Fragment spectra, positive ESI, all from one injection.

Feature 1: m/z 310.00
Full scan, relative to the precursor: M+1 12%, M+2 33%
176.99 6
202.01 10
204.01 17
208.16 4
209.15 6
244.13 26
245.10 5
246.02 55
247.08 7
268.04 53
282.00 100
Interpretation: Likely inorganic or metal-containing ion. This scan alone may not settle the call. Confidence 0.78. RT 55.5 min. Collision energy 35.

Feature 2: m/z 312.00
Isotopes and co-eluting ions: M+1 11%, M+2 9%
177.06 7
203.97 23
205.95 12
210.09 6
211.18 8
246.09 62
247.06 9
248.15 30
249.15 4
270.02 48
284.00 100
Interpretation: Likely inorganic or metal-containing ion. This scan alone may not settle the call. Confidence 0.78. RT 55.5 min. Collision energy 35.

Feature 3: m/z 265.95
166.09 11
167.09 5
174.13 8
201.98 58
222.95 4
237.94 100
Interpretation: Likely inorganic or metal-containing ion. Confidence 0.80. RT 55.5 min. Collision energy 35.

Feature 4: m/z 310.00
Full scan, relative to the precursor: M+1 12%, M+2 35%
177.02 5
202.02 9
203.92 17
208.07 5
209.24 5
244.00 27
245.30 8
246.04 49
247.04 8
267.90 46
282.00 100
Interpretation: Likely inorganic or metal-containing ion. This scan alone may not settle the call. Confidence 0.78. RT 55.5 min. Collision energy 35.

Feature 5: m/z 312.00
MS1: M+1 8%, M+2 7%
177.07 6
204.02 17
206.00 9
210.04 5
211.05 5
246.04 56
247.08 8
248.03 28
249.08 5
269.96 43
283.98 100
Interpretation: Likely inorganic or metal-containing ion. This scan alone may not settle the call. Confidence 0.78. RT 55.6 min. Collision energy 35.

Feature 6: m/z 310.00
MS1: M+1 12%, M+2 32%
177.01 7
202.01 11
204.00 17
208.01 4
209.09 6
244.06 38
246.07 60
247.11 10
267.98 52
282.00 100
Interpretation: Likely inorganic or metal-containing ion. This scan alone may not settle the call. Confidence 0.78. RT 55.6 min. Collision energy 35.

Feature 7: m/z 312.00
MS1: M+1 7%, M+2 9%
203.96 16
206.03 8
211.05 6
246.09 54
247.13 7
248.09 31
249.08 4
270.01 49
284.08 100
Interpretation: Likely inorganic or metal-containing ion. This scan alone may not settle the call. Confidence 0.78. RT 55.6 min. Collision energy 35.

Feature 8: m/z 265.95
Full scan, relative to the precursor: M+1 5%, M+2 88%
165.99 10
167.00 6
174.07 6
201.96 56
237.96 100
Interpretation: Likely inorganic or metal-containing ion. Confidence 0.80. RT 55.6 min. Collision energy 35.

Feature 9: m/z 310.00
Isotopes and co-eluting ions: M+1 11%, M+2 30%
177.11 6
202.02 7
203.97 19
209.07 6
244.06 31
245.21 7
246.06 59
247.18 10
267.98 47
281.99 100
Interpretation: Likely inorganic or metal-containing ion. This scan alone may not settle the call. Confidence 0.78. RT 55.6 min. Collision energy 35.

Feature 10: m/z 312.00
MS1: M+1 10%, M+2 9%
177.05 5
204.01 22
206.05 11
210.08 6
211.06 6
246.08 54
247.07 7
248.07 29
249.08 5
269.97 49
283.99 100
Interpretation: Likely inorganic or metal-containing ion. Confidence 0.80. RT 55.6 min. Collision energy 35.

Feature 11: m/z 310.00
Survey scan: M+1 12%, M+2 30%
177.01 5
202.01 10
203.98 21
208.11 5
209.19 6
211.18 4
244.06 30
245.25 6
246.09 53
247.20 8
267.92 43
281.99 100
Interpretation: Likely inorganic or metal-containing ion. This scan alone may not settle the call. Confidence 0.78. RT 55.6 min. Collision energy 35.

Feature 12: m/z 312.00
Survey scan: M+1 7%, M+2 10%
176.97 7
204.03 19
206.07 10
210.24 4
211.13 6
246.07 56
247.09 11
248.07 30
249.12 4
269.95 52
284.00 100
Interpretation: Likely inorganic or metal-containing ion. This scan alone may not settle the call. Confidence 0.78. RT 55.6 min. Collision energy 35.

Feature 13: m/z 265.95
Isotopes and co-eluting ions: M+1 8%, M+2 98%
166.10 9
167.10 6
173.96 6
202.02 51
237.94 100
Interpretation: Likely inorganic or metal-containing ion. This scan alone may not settle the call. Confidence 0.78. RT 55.6 min. Collision energy 35.

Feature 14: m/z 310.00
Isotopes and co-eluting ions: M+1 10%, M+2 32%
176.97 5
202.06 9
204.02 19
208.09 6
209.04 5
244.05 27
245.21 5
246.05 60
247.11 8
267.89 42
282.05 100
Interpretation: Likely inorganic or metal-containing ion. This scan alone may not settle the call. Confidence 0.78. RT 55.6 min. Collision energy 35.

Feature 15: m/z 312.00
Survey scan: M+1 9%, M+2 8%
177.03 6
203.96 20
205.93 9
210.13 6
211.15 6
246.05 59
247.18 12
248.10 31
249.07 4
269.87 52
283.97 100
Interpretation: Likely inorganic or metal-containing ion. This scan alone may not settle the call. Confidence 0.78. RT 55.7 min. Collision energy 35.

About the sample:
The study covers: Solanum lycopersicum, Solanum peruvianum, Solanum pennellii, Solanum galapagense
Mass spectrometer: LTQ-FT (Thermo Fisher Scientific)
This injection: organism: Solanum peruvianum; tissue: fruit; cultivar: LA3858
Title: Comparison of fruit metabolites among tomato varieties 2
